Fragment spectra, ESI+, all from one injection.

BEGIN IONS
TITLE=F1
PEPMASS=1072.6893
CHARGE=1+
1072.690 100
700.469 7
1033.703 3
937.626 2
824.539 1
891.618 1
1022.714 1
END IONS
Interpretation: [M+Na]+ of C54H95N7O13; a weak lead is Surfactin D, CC(C)CCCCCCCCCCC1CC(=O)NC(CCC(=O)O)C(=O)NC(CC(C)C)C(=O)NC(CC(C)C)C(=O)NC(C(C)C)C(=O)NC(CC(=O)O)C(=O)NC(CC(C)C)C(=O)NC(CC(C)C)C(=O)O1 or something close to it. Class: Peptidomimetics. This ion alone may not settle the call. Retention time: 486 s.

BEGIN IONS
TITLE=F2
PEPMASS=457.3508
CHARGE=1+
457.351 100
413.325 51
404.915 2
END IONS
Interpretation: Ion formula probably C24H50NaO6+. This scan alone may not settle the call. Retention time: 573 s.

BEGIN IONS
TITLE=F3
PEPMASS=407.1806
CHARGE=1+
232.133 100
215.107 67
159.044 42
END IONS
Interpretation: Composition C20H27N2O7+; not identified further. This ion alone may not settle the call. Retention time: 247 s.

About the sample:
Sample origin: Bacillus
Mass spectrometer: Waters Vion IMS QTof
Study design: Fermentation broths of 20 Bacillus strains were tested for antibacterial activity against a highly lethal Vibrio strain. Strains fall into two phylogenetic groups (B1 and B2), with B2 showing stronger inhibition. Metabolomics with PCA and OPLS-DA was used to find biomarkers of the active group.
Extract: ethyl acetate
Strain: Bacillus phylogenetic group B2
Material: fermentation broth supernatant
Sample: chromatography: Reversed phase; ACQUITY UPLC BEH C18 (50 x 2.1mm,1.7um)
Project: Metabolomics and Molecular Networking-Guided Screening of Bacillus-Derived Bioactive Compounds Against a Highly Lethal Vibrio Species
